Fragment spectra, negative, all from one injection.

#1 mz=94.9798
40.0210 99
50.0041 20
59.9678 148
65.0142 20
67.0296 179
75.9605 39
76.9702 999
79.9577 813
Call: Likely inorganic or metal-containing ion.

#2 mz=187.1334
41.0024 158 C2HO-
44.9978 69 CHO2-
59.0111 237
59.0143 999 C2H3O2-
61.9823 79
61.9889 237
70.0071 69
80.0153 79
81.0301 158
87.0052 79
92.0250 158
97.0279 158
101.9805 69
123.0746 79
125.0514 79
132.0290 79
141.1244 79
Call: Best ion formula, uncertain: C10H19O3-.

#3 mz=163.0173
79.9563 376
80.9643 999 HO3S- (loss of C4H6N2)
136.0049 224
Call: C4H7N2O3S-; most likely C4H8N2O3S as [M-H]-. No structure assigned.
Chance of each structure for C4H8N2O3S [M-H]-: 2-(cyanomethylamino)ethanesulfonic acid, N#CCNCCS(=O)(=O)O: 0.24; N#CC(N)CCS(=O)(=O)O (in silico): 0.04; other: 0.72

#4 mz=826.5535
96.9573 999
277.2059 102
278.2112 208
279.2302 208
281.2383 310
303.6848 102
452.3299 89
714.5085 208 C39H73NO8P-
716.5088 417
752.5302 310
766.5427 518 C43H77NO8P- (loss of C2H4O2)
808.4661 102
Call: Best ion formula, uncertain: C45H81NO10P-.

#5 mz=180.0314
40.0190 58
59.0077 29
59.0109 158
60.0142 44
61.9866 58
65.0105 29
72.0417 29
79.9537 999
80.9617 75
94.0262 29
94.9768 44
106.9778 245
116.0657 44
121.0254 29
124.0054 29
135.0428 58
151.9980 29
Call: Likely inorganic or metal-containing ion.

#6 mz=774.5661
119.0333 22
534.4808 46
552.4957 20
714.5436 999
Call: C42H80NO11-; most likely C40H77NO9 as [M+CH3COO]-. No structure assigned. Some main peaks are unassigned, so the spectrum may be mixed.

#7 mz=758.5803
89.0202 29
163.0119 29
179.0551 29
257.2203 23
277.2112 382
278.2212 31
279.2260 52
281.2459 37
301.2138 308
474.2536 23
536.4908 82
684.4559 57
698.5529 999 C40H76NO8- (loss of C2H4O2)
740.4841 125
740.5031 179
Call: Likely the lipid HexCer 34:1;O2 (C40H77NO8, [M+CH3COO]-).

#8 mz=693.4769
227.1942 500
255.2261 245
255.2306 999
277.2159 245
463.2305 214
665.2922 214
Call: Best ion formula, uncertain: C36H70O10P-.

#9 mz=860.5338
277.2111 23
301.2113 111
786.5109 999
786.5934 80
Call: Tentatively the lipid PS 40:4 (C46H82NO10P, [M+Na-2H]-). Another ion of the same compound would help confirm this.

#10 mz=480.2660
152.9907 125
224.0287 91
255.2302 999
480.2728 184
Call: C22H43NO8P-; most likely C22H44NO8P as [M-H]-. No structure assigned. Some main peaks are unassigned, so the spectrum may be mixed.

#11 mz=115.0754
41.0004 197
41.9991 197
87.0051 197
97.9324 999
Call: Best ion formula, uncertain: C6H11O2-. Some main peaks are unassigned, so the spectrum may be mixed.

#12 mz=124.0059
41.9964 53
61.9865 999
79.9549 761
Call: Likely inorganic or metal-containing ion.

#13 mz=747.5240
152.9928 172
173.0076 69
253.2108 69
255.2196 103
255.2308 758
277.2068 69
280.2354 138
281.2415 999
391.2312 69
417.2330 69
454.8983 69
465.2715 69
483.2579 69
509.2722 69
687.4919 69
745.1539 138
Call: Best ion formula, uncertain: C40H76O10P-.

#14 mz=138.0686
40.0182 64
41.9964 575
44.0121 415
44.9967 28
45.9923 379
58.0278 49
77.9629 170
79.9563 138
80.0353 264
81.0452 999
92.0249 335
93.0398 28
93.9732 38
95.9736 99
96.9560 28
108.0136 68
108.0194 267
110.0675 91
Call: C6H8N3O-; most likely C6H9N3O as [M-H]-. No structure assigned. Some main peaks are unassigned, so the spectrum may be mixed.

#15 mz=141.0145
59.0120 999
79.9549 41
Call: Best ion formula, uncertain: C3H10O2PS-. Some main peaks are unassigned, so the spectrum may be mixed.

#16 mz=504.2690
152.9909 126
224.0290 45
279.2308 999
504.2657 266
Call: C24H43NO8P-; most likely C24H44NO8P as [M-H]-. No structure assigned.

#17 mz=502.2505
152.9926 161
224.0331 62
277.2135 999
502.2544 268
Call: C22H42NNaO8P-; most likely C22H44NO8P as [M+Na-2H]-. No structure assigned. Another ion of the same compound would help confirm this.

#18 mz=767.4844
61.9844 27
277.2160 125 C18H29O2-
278.2120 11
279.2286 117
280.2306 16
693.4898 11 C40H70O7P- (loss of C2H2O3)
715.5125 11
717.5104 50
765.0543 11
767.4855 999 C42H72O10P- precursor
Call: C42H72O10P-; most likely C42H73O10P as [M-H]-. No structure assigned.

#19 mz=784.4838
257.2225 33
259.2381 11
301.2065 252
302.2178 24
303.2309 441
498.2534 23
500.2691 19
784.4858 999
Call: Tentatively the lipid PE 40:10 (C45H70NO8P, [M-H]-). What was isolated is the M+2 isotope of that ion.

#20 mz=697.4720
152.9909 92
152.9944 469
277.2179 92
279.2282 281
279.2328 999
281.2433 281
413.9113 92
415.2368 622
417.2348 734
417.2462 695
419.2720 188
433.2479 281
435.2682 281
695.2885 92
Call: Tentatively the lipid PA 36:4 (C39H69O8P, [M-H]-). What was isolated is the M+2 isotope of that ion.

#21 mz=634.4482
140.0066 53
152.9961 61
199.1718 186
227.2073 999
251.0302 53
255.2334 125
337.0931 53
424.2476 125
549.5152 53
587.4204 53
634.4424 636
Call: Ion formula C33H65NO8P-; adduct and structure open.

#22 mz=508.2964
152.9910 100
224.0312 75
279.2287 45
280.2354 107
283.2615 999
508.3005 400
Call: C24H47NO8P-; most likely C24H48NO8P as [M-H]-. No structure assigned.
